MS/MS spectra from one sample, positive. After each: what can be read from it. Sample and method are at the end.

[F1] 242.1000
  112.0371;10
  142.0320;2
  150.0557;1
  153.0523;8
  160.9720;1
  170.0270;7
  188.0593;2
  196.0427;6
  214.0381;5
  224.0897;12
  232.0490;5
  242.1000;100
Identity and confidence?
[M+Na]+ of C9H17NO5; best candidate, uncertain: pantothenic acid, CC(C)(CO)C(O)C(=O)NCCC(=O)O. Estimated probability 0.66. Retention time: 0.6 min.
Assigned peaks: 242.1000 precursor | 224.0897 C9H15NNaO4+ (H2O lost) | 153.0523 C6H10NaO3+ (C3H7NO2 lost) | 150.0557 C8H8NO2+ (CH9NaO3 lost) | 112.0371 C3H7NNaO2+
Possible structures for C9H17NO5 [M+Na]+ (probability): pantothenic acid, CC(C)(CO)C(O)C(=O)NCCC(=O)O (66%) | something else (34%)

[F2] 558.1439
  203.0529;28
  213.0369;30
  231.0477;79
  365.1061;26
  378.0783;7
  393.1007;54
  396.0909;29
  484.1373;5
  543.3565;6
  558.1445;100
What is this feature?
C21H29NNaO15+; most likely C21H29NO15 as [M+Na]+. No structure assigned. Estimated probability 0.77. Retention time: 0.6 min.
Assigned peaks: 558.1445 precursor | 396.0909 C15H19NNaO10+ | 393.1007 C13H22NaO12+ | 378.0783 C15H17NNaO9+ | 365.1061 C12H22NaO11+ | 231.0477 C7H12NaO7+ | 213.0369 C7H10NaO6+ | 203.0529 C6H12NaO6+

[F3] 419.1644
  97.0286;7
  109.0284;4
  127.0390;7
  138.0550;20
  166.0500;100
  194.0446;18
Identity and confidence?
Low-mass fragments fit 138.0550 C7H8NO2+, 127.0390 C6H7O3+, 97.0286 C5H5O2+. Candidate ion formulas, none certain: C21H27N2O5S+, score 0.14. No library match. Retention time: 0.7 min.

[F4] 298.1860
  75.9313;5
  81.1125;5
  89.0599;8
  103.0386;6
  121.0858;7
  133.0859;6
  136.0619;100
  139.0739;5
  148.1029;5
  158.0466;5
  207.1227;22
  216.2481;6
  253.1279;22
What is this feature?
Neutral losses: C2H7N to 253.1279, C3H9NO2 to 207.1227. Low-mass fragments fit 136.0619 C5H6N5+, 133.0859 C6H13O3+, 121.0858 C5H13O3+, 89.0599 C4H9O2+. Often a marker: 136.0619 (protonated adenine); isomers are possible. No formula scored well. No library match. Retention time: 0.9 min.

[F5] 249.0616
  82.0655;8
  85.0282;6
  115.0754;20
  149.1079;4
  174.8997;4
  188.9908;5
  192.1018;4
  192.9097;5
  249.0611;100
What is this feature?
Best ion formula, uncertain: C9H13O8+. A better scan would help confirm this. Retention time: 1.1 min.

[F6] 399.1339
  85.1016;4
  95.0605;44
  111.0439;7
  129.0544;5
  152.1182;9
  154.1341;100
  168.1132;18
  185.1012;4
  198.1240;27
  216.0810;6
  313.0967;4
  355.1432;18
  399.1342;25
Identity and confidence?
Neutral losses: CO2 to 355.1432. Low-mass fragments fit 168.1132 C8H14N3O+, 154.1341 C8H16N3+, 152.1182 C8H14N3+, 111.0439 C6H7O2+, 95.0605 C5H7N2+. Candidate ion formulas, none certain: C16H23N4O6S+, score 0.35. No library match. Retention time: 1.5 min.

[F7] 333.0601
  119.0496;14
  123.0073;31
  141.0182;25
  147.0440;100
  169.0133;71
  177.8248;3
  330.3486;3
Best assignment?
C16H13O8+; most likely C16H12O8 as [M+H]+. No structure assigned. Estimated probability 0.83. Retention time: 1.5 min.
Assigned peaks: 169.0133 C7H5O5+ | 147.0440 C9H7O2+ | 141.0182 C6H5O4+ | 119.0496 C8H7O+
Possible structures for C16H12O8 [M+H]+ (probability): O=C(O)C=Cc1ccc(OC(=O)c2cc(O)c(O)c(O)c2O)cc1 (in silico) (17%) | something else (83%)

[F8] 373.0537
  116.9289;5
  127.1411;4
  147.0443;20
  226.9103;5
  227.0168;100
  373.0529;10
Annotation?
Candidate ion formulas, none certain: C16H14NaO9+, score 0.20. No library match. Retention time: 1.6 min.

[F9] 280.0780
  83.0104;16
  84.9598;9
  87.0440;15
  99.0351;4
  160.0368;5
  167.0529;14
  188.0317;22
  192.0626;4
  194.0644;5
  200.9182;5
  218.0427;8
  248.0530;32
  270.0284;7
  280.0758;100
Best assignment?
Neutral losses: CH4O to 248.0530. Low-mass fragments fit 87.0440 C4H7O2+. No formula scored well. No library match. Retention time: 1.6 min.

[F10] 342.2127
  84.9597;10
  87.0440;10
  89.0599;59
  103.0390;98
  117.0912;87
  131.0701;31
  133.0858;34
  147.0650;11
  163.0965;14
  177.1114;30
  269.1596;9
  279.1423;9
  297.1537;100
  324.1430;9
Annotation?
[M+NH4]+ of C14H28O8; a weak lead is CCOC(=O)COCCOCCOCCOCCOCCO or something close to it. Estimated probability 0.50. Retention time: 1.6 min.
Assigned peaks: 297.1537 C12H25O8+ (C2H7N lost) | 269.1596 C11H25O7+ (C3H7NO lost) | 177.1114 C8H17O4+ | 163.0965 C7H15O4+ | 147.0650 C6H11O4+ | 133.0858 C6H13O3+ | 131.0701 C6H11O3+ | 117.0912 C6H13O2+ | 103.0390 C4H7O3+ | 89.0599 C4H9O2+ | 87.0440 C4H7O2+
Possible structures for C14H28O8 [M+NH4]+ (probability): CCOC(=O)COCCOCCOCCOCCOCCO (42%) | something else (58%)

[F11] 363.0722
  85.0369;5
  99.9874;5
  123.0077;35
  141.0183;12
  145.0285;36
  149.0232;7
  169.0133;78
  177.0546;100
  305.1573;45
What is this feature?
C17H15O9+; most likely C17H14O9 as [M+H]+. No structure assigned. Estimated probability 0.80. Retention time: 1.9 min.
Assigned peaks: 177.0546 C10H9O3+ | 169.0133 C7H5O5+ | 149.0232 C8H5O3+ | 145.0285 C9H5O2+ | 141.0183 C6H5O4+

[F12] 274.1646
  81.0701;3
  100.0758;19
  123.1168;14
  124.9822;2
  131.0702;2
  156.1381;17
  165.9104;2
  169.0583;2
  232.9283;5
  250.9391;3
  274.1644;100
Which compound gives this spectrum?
C13H24NO5+; most likely C13H23NO5 as [M+H]+. No structure assigned. Estimated probability 0.88. Retention time: 1.9 min.
Assigned peaks: 274.1644 precursor | 156.1381 C9H18NO+ | 131.0702 C6H11O3+ | 123.1168 C9H15+ | 100.0758 C5H10NO+ | 81.0701 C6H9+
Possible structures for C13H23NO5 [M+H]+ (probability): CC1(C)CC(OC(=O)CCC(=O)O)CC(C)(C)N1O (20%) | CC(C(=O)O)C(=O)OC1CC(C)(C)N(O)C(C)(C)C1 (9%) | CC1(C)CCC(OC(=O)CCC(=O)O)C(C)(C)N1O (5%) | CC1(C)CC(O)CC(C)(C)N1OC(=O)CCC(=O)O (4%) | 1-O-ethyl 2-O-(1-hydroxy-2,2,6,6-tetramethylpiperidin-4-yl), CCOC(=O)C(=O)OC1CC(C)(C)N(O)C(C)(C)C1 (4%) | something else (58%)

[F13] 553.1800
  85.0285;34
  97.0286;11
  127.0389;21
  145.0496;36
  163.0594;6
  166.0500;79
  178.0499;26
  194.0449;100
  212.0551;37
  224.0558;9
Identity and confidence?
Low-mass fragments fit 127.0389 C6H7O3+, 97.0286 C5H5O2+, 85.0285 C4H5O2+. Candidate ion formulas, none certain: C26H30N2NaO10+, score 0.11. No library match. Retention time: 2.0 min.

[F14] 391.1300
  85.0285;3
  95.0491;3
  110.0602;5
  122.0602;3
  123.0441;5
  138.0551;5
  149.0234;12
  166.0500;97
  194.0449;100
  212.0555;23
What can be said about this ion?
Low-mass fragments fit 138.0551 C7H8NO2+, 110.0602 C6H8NO+. Candidate ion formulas, none certain: C22H19N2O5+, score 0.33. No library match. Retention time: 2.1 min.

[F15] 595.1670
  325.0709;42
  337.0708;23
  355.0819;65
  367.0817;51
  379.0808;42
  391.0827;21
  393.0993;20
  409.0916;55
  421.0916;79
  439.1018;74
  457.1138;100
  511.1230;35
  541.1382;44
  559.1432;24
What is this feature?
Composition C27H31O15+; not identified further. Retention time: 2.3 min.

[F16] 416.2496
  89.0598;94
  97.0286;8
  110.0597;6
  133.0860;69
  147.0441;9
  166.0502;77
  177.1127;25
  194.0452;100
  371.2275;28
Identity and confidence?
Best ion formula, uncertain: C17H38NO10+. A better scan would help confirm this. Estimated probability 0.74. Retention time: 2.3 min.
Assigned peaks: 371.2275 C16H35O9+ (CH3NO lost) | 194.0452 C9H8NO4+ | 177.1127 C8H17O4+ | 166.0502 C8H8NO3+ | 147.0441 C9H7O2+ | 133.0860 C6H13O3+ | 97.0286 C5H5O2+ | 89.0598 C4H9O2+

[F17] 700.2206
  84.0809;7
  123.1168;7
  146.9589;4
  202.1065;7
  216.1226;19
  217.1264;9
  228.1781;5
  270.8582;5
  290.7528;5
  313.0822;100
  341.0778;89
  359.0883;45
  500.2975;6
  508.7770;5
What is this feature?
Best ion formula, uncertain: C29H38N3O17+. Estimated probability 0.57. Retention time: 2.3 min.
Assigned peaks: 359.0883 C17H15N2O7+ | 341.0778 C17H13N2O6+ | 313.0822 C16H13N2O5+ | 216.1226 C10H18NO4+ | 123.1168 C9H15+ | 84.0809 C5H10N+

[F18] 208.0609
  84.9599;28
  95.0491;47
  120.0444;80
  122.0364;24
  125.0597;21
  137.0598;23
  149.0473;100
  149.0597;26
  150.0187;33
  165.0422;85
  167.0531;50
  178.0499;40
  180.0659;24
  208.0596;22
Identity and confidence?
Best ion formula, uncertain: C10H10NO4+. Estimated probability 0.81. Retention time: 2.4 min.
Assigned peaks: 208.0596 precursor | 180.0659 C9H10NO3+ (CO lost) | 178.0499 C9H8NO3+ (CH2O lost) | 165.0422 C8H7NO3+• | 150.0187 C7H4NO3+ (C3H6O lost) | 149.0597 C9H9O2+ (CHNO2 lost) | 149.0473 C8H7NO2+• | 137.0598 C8H9O2+ (C2HNO2 lost) | 125.0597 C7H9O2+ (C3HNO2 lost) | 122.0364 C7H6O2+• | 120.0444 C7H6NO+ (C3H4O3 lost) | 95.0491 C6H7O+

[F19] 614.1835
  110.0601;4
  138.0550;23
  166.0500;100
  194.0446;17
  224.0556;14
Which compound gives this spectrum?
Low-mass fragments fit 138.0550 C7H8NO2+. Candidate ion formulas, none certain: C23H37NO16P+, score 0.24; C28H33NNaO13+, score 0.14; C25H32N3O15+, score 0.11. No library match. Retention time: 2.7 min.

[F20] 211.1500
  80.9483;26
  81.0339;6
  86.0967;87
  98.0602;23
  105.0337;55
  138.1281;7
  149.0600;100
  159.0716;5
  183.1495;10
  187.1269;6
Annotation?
No formula scored well. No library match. Retention time: 2.9 min.

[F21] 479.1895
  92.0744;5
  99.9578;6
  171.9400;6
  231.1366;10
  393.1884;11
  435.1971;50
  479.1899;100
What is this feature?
Composition C22H32NaO10+; not identified further. This ion alone may not settle the call. Retention time: 3.0 min.

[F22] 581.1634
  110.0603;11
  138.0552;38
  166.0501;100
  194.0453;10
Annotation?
Low-mass fragments fit 138.0552 C7H8NO2+, 110.0603 C6H8NO+. No formula scored well. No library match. Retention time: 3.0 min.

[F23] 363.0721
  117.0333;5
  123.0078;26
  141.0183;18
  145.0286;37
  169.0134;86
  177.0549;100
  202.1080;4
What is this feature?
C17H15O9+; most likely C17H14O9 as [M+H]+. No structure assigned. Estimated probability 0.81. Retention time: 3.3 min.
Assigned peaks: 177.0549 C10H9O3+ | 169.0134 C7H5O5+ | 145.0286 C9H5O2+ | 141.0183 C6H5O4+ | 117.0333 C8H5O+

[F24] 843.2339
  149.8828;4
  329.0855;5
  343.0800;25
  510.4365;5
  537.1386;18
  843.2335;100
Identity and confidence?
C38H44NaO20+; most likely C38H44O20 as [M+Na]+. No structure assigned. Estimated probability 0.84. Retention time: 3.7 min.
Possible structures for C38H44O20 [M+Na]+ (probability): Smiglaside C (Not validated), COc1cc(C=CC(=O)OCC2OC(CO)(OC3OC(COC(C)=O)C(OC(C)=O)C(O)C3OC(C)=O)C(OC(=O)C=Cc3ccc(O)c(OC)c3)C2O)ccc1O (30%) | COc1cc(C=CC(=O)OCC2OC(COC(C)=O)(OC3OC(COC(C)=O)C(O)C(O)C3OC(C)=O)C(OC(=O)C=Cc3ccc(O)c(OC)c3)C2O)ccc1O (8%) | COc1cc(C=CC(=O)OCC2OC(CO)(OC3OC(COC(C)=O)C(O)C(OC(C)=O)C3OC(C)=O)C(OC(=O)C=Cc3ccc(O)c(OC)c3)C2O)ccc1O (in silico) (3%) | something else (59%)

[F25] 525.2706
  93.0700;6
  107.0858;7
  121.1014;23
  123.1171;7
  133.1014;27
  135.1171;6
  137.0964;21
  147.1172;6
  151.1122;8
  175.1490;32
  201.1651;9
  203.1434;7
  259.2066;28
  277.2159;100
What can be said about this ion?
Best ion formula, uncertain: C27H41O10+. A better scan would help confirm this. Estimated probability 0.88. Retention time: 3.9 min.
Assigned peaks: 277.2159 C18H29O2+ | 259.2066 C18H27O+ | 203.1434 C14H19O+ | 175.1490 C13H19+ | 151.1122 C10H15O+ | 147.1172 C11H15+ | 137.0964 C9H13O+ | 135.1171 C10H15+ | 133.1014 C10H13+ | 123.1171 C9H15+ | 121.1014 C9H13+ | 107.0858 C8H11+ | 93.0700 C7H9+

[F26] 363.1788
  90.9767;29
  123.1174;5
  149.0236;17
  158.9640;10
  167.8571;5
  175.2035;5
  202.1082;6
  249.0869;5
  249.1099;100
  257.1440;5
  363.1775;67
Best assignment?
C18H28NaO6+; most likely C18H28O6 as [M+Na]+. No structure assigned. Estimated probability 0.70. Retention time: 4.3 min.
Assigned peaks: 363.1775 precursor | 249.1099 C12H18NaO4+ | 149.0236 C8H5O3+ | 123.1174 C9H15+

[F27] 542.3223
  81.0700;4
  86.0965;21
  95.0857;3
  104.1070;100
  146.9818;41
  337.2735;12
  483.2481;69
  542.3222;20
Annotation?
C26H50NNaO7P+; most likely C26H50NO7P as [M+Na]+. No structure assigned. Likely class: Glycerophospholipids. Estimated probability 0.95. Retention time: 5.0 min.
Assigned peaks: 542.3222 precursor | 483.2481 C23H41NaO7P+ (C3H9N lost) | 337.2735 C21H37O3+ | 146.9818 C2H5NaO4P+ | 104.1070 C5H14NO+ | 86.0965 C5H12N+ | 81.0700 C6H9+

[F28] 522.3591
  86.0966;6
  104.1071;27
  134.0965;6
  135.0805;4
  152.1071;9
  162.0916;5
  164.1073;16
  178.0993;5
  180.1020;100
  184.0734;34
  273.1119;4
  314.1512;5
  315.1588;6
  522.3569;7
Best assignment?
Candidate ion formulas, none certain: C33H48NO4+, score 0.55. Assuming C33H48NO4+: main product ions: 315.1588 C19H23O4+, 180.1020 C10H14NO2+, 164.1073 C10H14NO+, 162.0916 C10H12NO+, 152.1071 C9H14NO+, 134.0965 C9H12N+, 104.1071 C5H14NO+, 86.0966 C5H12N+. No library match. Retention time: 5.2 min.

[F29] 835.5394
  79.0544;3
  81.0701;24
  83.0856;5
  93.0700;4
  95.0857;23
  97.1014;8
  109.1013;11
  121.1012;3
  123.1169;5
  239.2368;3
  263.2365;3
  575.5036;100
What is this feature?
Low-mass fragments fit 109.1013 C8H13+, 97.1014 C7H13+, 95.0857 C7H11+, 83.0856 C6H11+, 81.0701 C6H9+. No formula scored well. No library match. Retention time: 5.3 min.

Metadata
Species: Zea mays, Bacillus subtilis
Mass spectrometer: Q-Exactive
Study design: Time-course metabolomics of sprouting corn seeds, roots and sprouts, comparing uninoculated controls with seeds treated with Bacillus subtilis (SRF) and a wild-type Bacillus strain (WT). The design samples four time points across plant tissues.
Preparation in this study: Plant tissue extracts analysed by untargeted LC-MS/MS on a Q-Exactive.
This injection: material: root; time: time point T4
Title: Corn Time Laps II
